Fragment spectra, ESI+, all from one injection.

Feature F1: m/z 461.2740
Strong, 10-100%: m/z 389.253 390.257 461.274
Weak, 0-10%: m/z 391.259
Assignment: C21H42NaO9+; most likely C21H42O9 as [M+Na]+. No structure assigned. Confidence 0.78. Observed at 287 s.
Chance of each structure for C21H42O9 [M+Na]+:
- 24% CC(O)COC(C)COC(C)COC(C)COC(C)COC(C)COCCC(=O)O
- 11% CC(O)COC(C)COC(C)COC(C)COC(C)COC(C)COC(C)C(=O)O (in silico)
- 65% not listed

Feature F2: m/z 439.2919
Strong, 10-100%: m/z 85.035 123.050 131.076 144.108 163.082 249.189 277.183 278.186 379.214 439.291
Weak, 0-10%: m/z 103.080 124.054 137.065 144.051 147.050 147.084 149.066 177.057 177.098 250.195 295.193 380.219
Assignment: Tentative composition C21H43O9+. This ion alone may not settle the call. Observed at 287 s.

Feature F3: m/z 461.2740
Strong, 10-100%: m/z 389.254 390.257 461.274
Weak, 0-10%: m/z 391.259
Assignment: C21H42NaO9+; most likely C21H42O9 as [M+Na]+. No structure assigned. Confidence 0.78. Observed at 290 s.
Chance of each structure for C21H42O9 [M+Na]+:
- 24% CC(O)COC(C)COC(C)COC(C)COC(C)COC(C)COCCC(=O)O
- 11% CC(O)COC(C)COC(C)COC(C)COC(C)COC(C)COC(C)C(=O)O (in silico)
- 65% not listed

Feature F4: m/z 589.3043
Strong, 10-100%: m/z 299.143 348.210 [C22H26N3O+] 406.215 [C24H28N3O3+] 421.239 464.220 [C26H30N3O5+] 465.227 [C28H33O6+] 466.236 [C26H32N3O5+] 467.239 589.304 [C33H41N4O6+ (precursor)]
Weak, 0-10%: m/z 300.147 301.157 333.186 [C23H25O2+] 343.169 346.195 [C22H24N3O+] 349.213 392.200 405.207 407.218 422.243 447.219 [C28H31O5+] 448.222 468.242
Assignment: C33H41N4O6+; most likely C33H40N4O6 as [M+H]+. No structure assigned. Class: Tetrapyrroles and derivatives. Confidence 0.87. Observed at 292 s.
Chance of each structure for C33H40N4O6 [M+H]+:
- 13% CC=C1C(=CC2=NC(=Cc3[nH]c(CC4NC(=O)C(CC)=C4C)c(C)c3CCC(=O)O)C(CCC(=O)O)=C2C)NC(=O)C1C (in silico)
- 87% not listed

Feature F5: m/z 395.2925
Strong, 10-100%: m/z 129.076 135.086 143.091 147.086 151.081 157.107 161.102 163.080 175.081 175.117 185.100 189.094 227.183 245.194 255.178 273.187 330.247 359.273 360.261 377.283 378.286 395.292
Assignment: Tentative composition C22H39N2O4+. A better scan would help confirm this. Much of the strong signal is not assigned to this ion. Observed at 297 s.

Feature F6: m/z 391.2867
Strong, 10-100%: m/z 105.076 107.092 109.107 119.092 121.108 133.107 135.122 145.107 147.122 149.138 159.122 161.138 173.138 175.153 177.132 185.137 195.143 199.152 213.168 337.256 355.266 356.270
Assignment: The ion is C24H39O4+. A better scan would help confirm this. Much of the strong signal is not assigned to this ion. Observed at 301 s.

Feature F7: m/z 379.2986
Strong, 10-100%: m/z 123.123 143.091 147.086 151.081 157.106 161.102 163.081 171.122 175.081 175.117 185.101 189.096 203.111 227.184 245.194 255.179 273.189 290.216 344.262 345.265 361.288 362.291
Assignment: Tentative composition C22H39N2O3+. A better scan would help confirm this. Much of the strong signal is not assigned to this ion. Observed at 301 s.

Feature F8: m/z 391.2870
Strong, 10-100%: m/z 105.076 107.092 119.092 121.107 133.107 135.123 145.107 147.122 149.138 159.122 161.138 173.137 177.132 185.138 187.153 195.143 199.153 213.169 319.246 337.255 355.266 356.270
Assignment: Tentative composition C24H39O4+. A better scan would help confirm this. Much of the strong signal is not assigned to this ion. Observed at 302 s.

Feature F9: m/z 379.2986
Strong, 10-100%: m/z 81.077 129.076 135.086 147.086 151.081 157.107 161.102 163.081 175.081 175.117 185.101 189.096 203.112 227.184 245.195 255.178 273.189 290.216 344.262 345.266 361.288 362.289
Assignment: Tentative composition C22H39N2O3+. A better scan would help confirm this. Much of the strong signal is not assigned to this ion. Observed at 303 s.

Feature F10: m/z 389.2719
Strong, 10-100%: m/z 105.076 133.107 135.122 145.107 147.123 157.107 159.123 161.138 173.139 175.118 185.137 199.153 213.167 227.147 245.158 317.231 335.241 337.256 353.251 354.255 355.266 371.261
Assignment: The ion is C24H37O4+. Much of the strong signal is not assigned to this ion. Observed at 305 s.

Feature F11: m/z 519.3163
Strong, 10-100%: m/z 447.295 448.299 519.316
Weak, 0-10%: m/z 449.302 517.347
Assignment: C24H48NaO10+; most likely C24H48O10 as [M+Na]+. No structure assigned. Confidence 0.85. Observed at 306 s.
Chance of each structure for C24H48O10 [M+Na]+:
- 22% CC(O)COC(C)COC(C)COC(C)COC(C)COC(C)COC(C)COCCC(=O)O
- 4% CC(O)COC(C)COC(C)COC(C)COC(C)COC(C)COC(C)COC(C)C(=O)O (in silico)
- 3% CCCCCCCOCCOCCOCCOCCOCCOCCOCCOCCC(=O)O
- 3% CC(CO)OCC(C)OCC(C)OCC(C)OCC(C)OCC(C)OCC(C)OCCC(=O)O (in silico)
- 68% not listed

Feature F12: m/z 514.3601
Strong, 10-100%: m/z 131.076 447.295 [C23H43O8+]
Weak, 0-10%: m/z 103.082 259.185 287.179
Assignment: C24H52NO10+; most likely C24H48O10 as [M+NH4]+. No structure assigned. A better scan would help confirm this. Confidence 0.71. Observed at 309 s.
Chance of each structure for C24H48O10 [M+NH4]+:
- 12% CC(O)COC(C)COC(C)COC(C)COC(C)COC(C)COC(C)COC(C)C(=O)O (in silico)
- 88% not listed

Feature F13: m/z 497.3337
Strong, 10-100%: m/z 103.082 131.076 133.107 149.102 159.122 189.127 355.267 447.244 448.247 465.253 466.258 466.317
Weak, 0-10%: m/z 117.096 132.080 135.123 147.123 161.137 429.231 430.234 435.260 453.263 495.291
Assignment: Tentative composition C24H49O10+. This ion alone may not settle the call. Much of the strong signal is not assigned to this ion. Observed at 311 s.

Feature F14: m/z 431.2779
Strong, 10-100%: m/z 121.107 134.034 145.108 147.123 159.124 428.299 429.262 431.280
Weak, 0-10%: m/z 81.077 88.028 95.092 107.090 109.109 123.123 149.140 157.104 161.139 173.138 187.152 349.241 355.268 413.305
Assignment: The ion is C24H40NaO5+. A better scan would help confirm this. Observed at 314 s.

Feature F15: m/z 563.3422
Strong, 10-100%: m/z 491.320 [C24H47N2O6S+] 563.342
Weak, 0-10%: m/z 85.037 126.029 137.063 [C5H13O2S+] 144.108 147.123 [C8H19S+] 148.010 355.265 429.232 431.277 438.323 [C25H44NO5+] 440.334 447.237 [C24H35N2O4S+] 465.254 [C22H41O8S+] 485.266 492.323 493.323 505.337 [C25H49N2O6S+] 506.337 560.328 561.338
Assignment: Tentative composition C27H51N2O8S+. A better scan would help confirm this. Confidence 0.55. Observed at 315 s.
Chance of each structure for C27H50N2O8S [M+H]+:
- 10% C[N+](C)(C)CC(CC(=O)[O-])OC(=O)CCCCCCCC=CCCCCCCCC(=O)NCCS(=O)(=O)O (in silico)
- 90% not listed

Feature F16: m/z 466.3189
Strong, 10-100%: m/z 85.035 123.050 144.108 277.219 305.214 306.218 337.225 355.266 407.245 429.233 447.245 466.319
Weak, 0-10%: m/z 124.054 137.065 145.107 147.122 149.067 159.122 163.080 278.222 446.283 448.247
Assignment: C26H44NO6+; most likely C26H43NO6 as [M+H]+. No structure assigned. Observed at 316 s.

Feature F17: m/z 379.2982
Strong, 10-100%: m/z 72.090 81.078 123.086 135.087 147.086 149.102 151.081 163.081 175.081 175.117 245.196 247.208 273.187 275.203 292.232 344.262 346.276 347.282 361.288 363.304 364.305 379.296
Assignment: Tentative composition C22H39N2O3+. A better scan would help confirm this. Much of the strong signal is not assigned to this ion. Observed at 316 s.

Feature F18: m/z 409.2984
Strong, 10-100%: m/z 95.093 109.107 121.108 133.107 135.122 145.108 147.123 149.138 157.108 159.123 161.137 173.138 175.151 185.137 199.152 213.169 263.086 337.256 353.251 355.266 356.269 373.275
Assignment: [M+H]+ of C24H40O5; a weak lead is Muricholic acid, CC(CCC(=O)O)C1CCC2C3C(O)C(O)C4CC(O)CCC4(C)C3CCC12C or something close to it. Much of the strong signal is not assigned to this ion. Observed at 317 s.

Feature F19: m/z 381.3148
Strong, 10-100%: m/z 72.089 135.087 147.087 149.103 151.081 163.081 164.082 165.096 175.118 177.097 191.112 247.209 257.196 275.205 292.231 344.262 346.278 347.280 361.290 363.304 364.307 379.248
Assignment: Tentative composition C22H41N2O3+. A better scan would help confirm this. Much of the strong signal is not assigned to this ion. Observed at 318 s.

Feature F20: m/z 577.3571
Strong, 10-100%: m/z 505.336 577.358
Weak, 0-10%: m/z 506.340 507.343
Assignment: C27H54NaO11+; most likely C27H54O11 as [M+Na]+. No structure assigned. Class: Organooxygen compounds. This ion alone may not settle the call. Confidence 0.84. Observed at 327 s.

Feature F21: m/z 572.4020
Strong, 10-100%: m/z 131.076 505.337 [C26H49O9+]
Weak, 0-10%: m/z 103.083 117.096 132.080 189.118 465.256 471.280 489.290 506.343
Assignment: C27H58NO11+; most likely C27H54O11 as [M+NH4]+. No structure assigned. Class: Organooxygen compounds. A better scan would help confirm this. Confidence 0.90. Observed at 329 s.
Chance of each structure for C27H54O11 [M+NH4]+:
- 19% CC(O)COC(C)COC(C)COC(C)COC(C)COC(C)COC(C)COC(C)COC(C)C(=O)O (in silico)
- 6% CC(O)COC(C)COC(C)COC(C)C(=O)OC(C)COC(C)COC(C)COC(C)COC(C)CO
- 3% CC(O)COC(C)COC(C)COC(C)COC(C)COC(C)COC(C)COC(C)COCCC(=O)O
- 72% not listed

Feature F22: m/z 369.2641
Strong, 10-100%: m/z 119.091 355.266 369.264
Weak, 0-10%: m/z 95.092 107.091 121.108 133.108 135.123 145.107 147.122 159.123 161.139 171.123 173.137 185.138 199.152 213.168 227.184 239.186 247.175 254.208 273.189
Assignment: Tentative composition C21H37O5+. This ion alone may not settle the call. Observed at 329 s.

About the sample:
Source: Mus musculus
Acquired on: impact
Study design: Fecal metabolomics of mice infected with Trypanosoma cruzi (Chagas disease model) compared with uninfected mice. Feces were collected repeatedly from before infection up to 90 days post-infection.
Sample metadata: method: LC-MS C18 positive ESI, maXis Impact; material: feces; extract: 50% methanol; infection phase: post; time: day 17 post-infection; latitude and longitude as deposited: 32.84 N, 117.26 W; treatment: Trypanosoma cruzi infection (CL+Luc); health: Chagas disease (infected)
